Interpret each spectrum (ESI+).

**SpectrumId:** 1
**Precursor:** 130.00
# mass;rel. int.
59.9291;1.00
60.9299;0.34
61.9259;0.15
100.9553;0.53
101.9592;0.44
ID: Reads as inorganic or metal-containing ion. Confidence 0.80. Observed at 18.7 min.

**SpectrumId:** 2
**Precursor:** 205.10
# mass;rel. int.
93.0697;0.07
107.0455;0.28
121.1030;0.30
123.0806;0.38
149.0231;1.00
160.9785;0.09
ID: Unknown. Observed at 18.7 min.

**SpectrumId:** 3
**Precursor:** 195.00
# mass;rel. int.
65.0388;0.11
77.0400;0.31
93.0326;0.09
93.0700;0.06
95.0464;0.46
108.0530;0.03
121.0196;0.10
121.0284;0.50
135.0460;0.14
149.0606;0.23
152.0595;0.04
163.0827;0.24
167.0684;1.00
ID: Unassigned. Observed at 18.7 min.

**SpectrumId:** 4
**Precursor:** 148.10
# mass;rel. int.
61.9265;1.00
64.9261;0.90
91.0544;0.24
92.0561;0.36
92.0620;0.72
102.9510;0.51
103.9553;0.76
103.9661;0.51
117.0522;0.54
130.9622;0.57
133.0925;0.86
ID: Reads as inorganic or metal-containing ion. This scan alone may not settle the call. Confidence 0.78. Observed at 18.7 min.

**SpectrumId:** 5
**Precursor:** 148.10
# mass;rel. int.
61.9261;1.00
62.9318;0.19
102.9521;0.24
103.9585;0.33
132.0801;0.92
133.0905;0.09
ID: Reads as inorganic or metal-containing ion. This scan alone may not settle the call. Confidence 0.78. Observed at 18.7 min.

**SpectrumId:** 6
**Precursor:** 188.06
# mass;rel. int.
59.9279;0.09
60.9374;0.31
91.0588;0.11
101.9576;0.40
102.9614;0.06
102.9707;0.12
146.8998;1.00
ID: Reads as inorganic or metal-containing ion. Confidence 0.80. Observed at 18.7 min.

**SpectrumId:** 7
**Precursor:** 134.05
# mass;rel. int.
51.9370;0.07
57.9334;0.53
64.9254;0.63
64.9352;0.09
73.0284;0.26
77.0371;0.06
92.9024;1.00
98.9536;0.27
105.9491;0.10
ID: Reads as inorganic or metal-containing ion. This scan alone may not settle the call. Confidence 0.78. Observed at 18.7 min.

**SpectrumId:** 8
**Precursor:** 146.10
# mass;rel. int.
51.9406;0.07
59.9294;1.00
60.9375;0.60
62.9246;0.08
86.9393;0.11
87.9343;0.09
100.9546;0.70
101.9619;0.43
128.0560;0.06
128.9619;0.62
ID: Reads as inorganic or metal-containing ion. Confidence 0.80. Observed at 18.7 min.

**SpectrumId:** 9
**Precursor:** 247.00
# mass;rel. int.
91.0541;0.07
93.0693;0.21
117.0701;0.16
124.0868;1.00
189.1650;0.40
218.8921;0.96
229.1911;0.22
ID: Reads as inorganic or metal-containing ion. This scan alone may not settle the call. Confidence 0.78. Observed at 18.7 min.

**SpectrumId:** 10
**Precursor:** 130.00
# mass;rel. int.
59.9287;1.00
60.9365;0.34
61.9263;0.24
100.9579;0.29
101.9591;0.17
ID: Reads as inorganic or metal-containing ion. Confidence 0.80. Observed at 18.7 min.

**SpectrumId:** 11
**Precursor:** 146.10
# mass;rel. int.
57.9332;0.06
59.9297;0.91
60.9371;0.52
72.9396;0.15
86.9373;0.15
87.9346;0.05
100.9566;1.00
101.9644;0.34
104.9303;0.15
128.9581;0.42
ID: Reads as inorganic or metal-containing ion. Confidence 0.80. Observed at 18.7 min.

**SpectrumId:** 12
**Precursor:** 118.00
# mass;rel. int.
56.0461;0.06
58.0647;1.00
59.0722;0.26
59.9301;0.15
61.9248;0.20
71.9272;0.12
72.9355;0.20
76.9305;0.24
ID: Reads as inorganic or metal-containing ion. This scan alone may not settle the call. Confidence 0.78. Observed at 18.7 min.

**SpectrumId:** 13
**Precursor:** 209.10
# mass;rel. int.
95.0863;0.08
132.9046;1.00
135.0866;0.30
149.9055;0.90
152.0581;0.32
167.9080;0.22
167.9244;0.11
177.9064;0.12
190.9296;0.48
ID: Reads as inorganic or metal-containing ion. This scan alone may not settle the call. Confidence 0.78. Observed at 18.7 min.

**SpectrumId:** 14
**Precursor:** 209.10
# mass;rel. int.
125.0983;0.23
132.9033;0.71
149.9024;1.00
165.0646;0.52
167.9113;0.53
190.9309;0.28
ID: Reads as inorganic or metal-containing ion. This scan alone may not settle the call. Confidence 0.78. Observed at 18.7 min.

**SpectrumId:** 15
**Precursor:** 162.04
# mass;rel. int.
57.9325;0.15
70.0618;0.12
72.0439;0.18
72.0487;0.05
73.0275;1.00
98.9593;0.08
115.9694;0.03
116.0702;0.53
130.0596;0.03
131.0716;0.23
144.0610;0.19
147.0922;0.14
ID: No confident match or formula. Observed at 18.7 min.

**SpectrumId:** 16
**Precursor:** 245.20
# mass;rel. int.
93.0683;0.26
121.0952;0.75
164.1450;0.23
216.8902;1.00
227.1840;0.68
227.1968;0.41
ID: Reads as inorganic or metal-containing ion. This scan alone may not settle the call. Confidence 0.78. Observed at 18.7 min.

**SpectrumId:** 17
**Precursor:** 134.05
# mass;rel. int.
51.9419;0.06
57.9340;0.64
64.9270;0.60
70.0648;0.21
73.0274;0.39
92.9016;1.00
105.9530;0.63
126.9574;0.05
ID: Reads as inorganic or metal-containing ion. This scan alone may not settle the call. Confidence 0.78. Observed at 18.7 min.

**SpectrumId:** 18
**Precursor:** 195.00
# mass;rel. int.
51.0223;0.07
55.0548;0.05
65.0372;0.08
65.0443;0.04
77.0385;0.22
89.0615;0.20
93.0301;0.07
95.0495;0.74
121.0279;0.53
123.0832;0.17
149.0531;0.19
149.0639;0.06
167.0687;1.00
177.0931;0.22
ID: Unknown. Observed at 18.7 min.

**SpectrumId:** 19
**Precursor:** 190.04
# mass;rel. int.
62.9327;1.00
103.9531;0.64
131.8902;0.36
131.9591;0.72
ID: Reads as inorganic or metal-containing ion. This scan alone may not settle the call. Confidence 0.78. Observed at 18.7 min.

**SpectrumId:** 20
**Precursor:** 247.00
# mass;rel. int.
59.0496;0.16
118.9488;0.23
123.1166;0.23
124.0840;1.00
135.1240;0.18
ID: Reads as inorganic or metal-containing ion. This scan alone may not settle the call. Confidence 0.78. Observed at 18.7 min.

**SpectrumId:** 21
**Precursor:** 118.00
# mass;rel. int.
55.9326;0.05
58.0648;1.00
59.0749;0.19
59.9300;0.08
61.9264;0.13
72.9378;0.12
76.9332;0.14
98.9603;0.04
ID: Reads as inorganic or metal-containing ion. This scan alone may not settle the call. Confidence 0.78. Observed at 18.7 min.

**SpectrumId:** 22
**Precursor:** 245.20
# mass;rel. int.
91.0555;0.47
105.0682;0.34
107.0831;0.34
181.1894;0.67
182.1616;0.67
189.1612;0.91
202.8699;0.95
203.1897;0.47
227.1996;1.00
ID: Reads as inorganic or metal-containing ion. This scan alone may not settle the call. Confidence 0.78. Observed at 18.7 min.

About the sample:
Species: Mus musculus
MS platform: ABI Sciex 5600 TripleTOF
Study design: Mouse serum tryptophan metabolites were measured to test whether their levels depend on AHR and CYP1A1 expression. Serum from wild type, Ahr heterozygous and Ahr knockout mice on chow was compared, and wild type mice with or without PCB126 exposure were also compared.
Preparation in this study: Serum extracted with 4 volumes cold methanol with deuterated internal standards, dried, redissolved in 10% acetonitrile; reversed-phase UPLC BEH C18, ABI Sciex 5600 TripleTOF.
Sample metadata: genotype: wild type; material: serum; treatment: PCB126
Dataset: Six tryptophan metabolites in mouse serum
